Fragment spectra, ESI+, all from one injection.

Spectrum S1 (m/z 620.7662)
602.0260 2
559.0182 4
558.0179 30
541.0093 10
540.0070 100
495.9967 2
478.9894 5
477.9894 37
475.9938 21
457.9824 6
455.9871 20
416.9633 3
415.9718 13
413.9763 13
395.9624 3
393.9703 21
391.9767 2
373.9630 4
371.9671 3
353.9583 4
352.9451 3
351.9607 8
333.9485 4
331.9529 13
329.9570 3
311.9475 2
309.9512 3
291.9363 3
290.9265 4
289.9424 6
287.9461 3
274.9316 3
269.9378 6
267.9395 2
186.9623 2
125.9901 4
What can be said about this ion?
Likely inorganic or metal-containing ion. (p = 0.80). Retention 10.7 min.

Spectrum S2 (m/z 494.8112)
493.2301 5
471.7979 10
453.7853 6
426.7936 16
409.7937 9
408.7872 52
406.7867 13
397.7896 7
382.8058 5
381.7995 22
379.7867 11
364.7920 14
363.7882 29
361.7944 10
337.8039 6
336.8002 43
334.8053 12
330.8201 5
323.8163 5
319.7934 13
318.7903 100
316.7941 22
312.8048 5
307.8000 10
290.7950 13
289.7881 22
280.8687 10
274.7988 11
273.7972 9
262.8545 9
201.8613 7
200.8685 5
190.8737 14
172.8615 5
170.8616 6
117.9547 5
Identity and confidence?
Likely inorganic or metal-containing ion. (p = 0.80). Retention 10.5 min.

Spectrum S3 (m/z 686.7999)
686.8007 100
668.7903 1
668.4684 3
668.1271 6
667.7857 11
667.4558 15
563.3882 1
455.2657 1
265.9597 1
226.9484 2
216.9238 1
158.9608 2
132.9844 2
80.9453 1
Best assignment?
Likely inorganic or metal-containing ion. This scan alone may not settle the call. (p = 0.64). Retention 11.5 min.

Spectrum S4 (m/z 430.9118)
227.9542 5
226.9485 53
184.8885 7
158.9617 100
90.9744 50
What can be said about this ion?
Likely inorganic or metal-containing ion. (p = 0.80). Retention 12.1 min.

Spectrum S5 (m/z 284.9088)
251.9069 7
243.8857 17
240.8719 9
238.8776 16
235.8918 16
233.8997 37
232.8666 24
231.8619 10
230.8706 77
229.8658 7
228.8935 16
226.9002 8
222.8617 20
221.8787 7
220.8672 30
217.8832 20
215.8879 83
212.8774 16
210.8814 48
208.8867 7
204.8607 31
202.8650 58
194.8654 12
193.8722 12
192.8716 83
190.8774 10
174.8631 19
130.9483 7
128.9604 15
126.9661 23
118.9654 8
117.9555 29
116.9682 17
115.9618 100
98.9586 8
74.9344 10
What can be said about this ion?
Likely inorganic or metal-containing ion. (p = 0.80). Retention 10.9 min.

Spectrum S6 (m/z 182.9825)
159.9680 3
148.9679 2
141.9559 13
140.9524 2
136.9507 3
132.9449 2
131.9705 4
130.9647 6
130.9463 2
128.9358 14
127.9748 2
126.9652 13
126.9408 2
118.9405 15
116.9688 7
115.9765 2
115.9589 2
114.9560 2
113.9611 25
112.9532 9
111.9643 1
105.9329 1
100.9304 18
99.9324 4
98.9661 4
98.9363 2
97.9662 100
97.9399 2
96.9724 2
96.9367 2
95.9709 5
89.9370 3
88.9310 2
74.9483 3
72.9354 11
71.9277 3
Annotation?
Likely inorganic or metal-containing ion. (p = 0.80). Retention 12.4 min.

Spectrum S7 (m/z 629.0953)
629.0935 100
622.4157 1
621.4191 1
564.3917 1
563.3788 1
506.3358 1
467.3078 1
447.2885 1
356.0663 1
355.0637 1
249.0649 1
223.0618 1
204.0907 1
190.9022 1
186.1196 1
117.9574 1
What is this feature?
Likely siloxane background ion. This scan alone may not settle the call. (p = 0.80). Retention 10.8 min.

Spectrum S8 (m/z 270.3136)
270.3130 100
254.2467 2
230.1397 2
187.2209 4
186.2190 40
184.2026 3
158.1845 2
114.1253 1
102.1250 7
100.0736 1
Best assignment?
Ion formula C18H40N+; adduct and structure open. This scan alone may not settle the call. (p = 0.97). Retention 12.2 min.

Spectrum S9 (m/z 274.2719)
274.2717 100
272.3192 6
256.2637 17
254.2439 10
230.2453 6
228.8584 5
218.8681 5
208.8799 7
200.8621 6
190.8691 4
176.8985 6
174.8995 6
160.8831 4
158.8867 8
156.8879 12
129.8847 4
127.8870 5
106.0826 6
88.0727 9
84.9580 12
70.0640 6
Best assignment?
Precursor loses H2O to 256.2637. Ion formula C16H36NO2+; adduct and structure open. This scan alone may not settle the call. Retention 12.2 min.

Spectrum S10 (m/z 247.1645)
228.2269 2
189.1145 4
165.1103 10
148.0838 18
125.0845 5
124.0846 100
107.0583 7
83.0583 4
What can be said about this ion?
Peaks explained: 189.1145 C10H13N4+, 124.0846 C6H10N3+, 107.0583 C6H7N2+. Best ion formula, uncertain: C12H19N6+. (p = 0.74). Retention 12.2 min.

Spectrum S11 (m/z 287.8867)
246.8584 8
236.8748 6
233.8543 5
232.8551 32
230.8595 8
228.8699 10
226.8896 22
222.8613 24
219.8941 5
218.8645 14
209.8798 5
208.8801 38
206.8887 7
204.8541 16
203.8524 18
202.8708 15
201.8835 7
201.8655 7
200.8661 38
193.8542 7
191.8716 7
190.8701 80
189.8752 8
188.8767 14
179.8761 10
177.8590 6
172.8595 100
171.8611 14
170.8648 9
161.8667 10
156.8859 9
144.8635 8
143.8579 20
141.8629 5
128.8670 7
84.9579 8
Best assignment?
Likely inorganic or metal-containing ion. (p = 0.80). Retention 12.3 min.

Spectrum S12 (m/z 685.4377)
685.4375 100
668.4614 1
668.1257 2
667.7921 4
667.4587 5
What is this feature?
Best ion formula, uncertain: C42H63NaO4P+. This ion alone may not settle the call. Retention 11.5 min.

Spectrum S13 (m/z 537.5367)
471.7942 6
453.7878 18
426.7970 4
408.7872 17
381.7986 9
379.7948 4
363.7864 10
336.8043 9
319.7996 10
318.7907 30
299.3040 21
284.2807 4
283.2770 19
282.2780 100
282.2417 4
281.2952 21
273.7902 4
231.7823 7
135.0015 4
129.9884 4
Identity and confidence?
[M+H]+ of C34H68N2O2; a weak lead is N-[2-(hexadecanoylamino)ethyl]hexadecanamide, CCCCCCCCCCCCCCCC(=O)NCCNC(=O)CCCCCCCCCCCCCCC or something close to it. This scan alone may not settle the call. (p = 0.56). Retention 11.4 min.
Candidates for C34H68N2O2 [M+H]+, with the chance of each: N-[2-(hexadecanoylamino)ethyl]hexadecanamide, CCCCCCCCCCCCCCCC(=O)NCCNC(=O)CCCCCCCCCCCCCCC, p=56% | other, p=44%

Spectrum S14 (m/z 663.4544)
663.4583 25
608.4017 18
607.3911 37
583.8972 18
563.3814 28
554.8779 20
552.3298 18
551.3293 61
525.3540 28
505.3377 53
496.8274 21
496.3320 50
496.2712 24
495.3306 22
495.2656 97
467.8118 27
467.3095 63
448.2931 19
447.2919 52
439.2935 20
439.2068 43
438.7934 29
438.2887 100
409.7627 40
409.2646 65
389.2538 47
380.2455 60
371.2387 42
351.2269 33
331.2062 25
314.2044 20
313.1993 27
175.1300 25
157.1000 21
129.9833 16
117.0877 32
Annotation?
Precursor loses C4H8 to 607.3911. Best ion formula, uncertain: C42H64O4P+. This scan alone may not settle the call. Retention 11.5 min.

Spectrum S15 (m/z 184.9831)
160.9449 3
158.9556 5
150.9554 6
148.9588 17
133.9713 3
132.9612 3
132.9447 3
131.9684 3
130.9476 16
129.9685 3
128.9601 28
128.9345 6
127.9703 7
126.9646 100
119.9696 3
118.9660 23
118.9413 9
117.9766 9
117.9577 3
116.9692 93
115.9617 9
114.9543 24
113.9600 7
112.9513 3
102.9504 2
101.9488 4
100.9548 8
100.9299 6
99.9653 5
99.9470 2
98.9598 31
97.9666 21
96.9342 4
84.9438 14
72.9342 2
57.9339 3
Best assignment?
Likely inorganic or metal-containing ion. (p = 0.80). Retention 12.2 min.

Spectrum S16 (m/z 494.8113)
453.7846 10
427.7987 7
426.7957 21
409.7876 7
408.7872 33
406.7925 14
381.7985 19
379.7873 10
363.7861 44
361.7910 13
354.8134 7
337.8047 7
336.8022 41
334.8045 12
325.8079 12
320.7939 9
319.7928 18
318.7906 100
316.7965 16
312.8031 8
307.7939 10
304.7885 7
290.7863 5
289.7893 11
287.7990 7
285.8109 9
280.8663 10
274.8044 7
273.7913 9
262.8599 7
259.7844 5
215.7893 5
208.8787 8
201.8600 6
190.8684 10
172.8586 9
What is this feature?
Likely inorganic or metal-containing ion. (p = 0.80). Retention 11.1 min.

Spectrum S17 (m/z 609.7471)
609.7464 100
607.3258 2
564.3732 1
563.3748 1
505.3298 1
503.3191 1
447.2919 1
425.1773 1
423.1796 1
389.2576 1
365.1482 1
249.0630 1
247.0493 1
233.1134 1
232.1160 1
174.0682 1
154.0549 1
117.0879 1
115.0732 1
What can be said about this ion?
Likely siloxane background ion. This scan alone may not settle the call. (p = 0.93). Retention 10.5 min.

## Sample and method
Species: Homo sapiens
MS platform: maXis
Preparation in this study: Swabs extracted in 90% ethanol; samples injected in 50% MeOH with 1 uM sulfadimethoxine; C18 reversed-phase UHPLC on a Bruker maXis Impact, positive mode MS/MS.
Clinical group: pregnant
Material: vaginal swab
Treatment: after probiotic supplement
Method: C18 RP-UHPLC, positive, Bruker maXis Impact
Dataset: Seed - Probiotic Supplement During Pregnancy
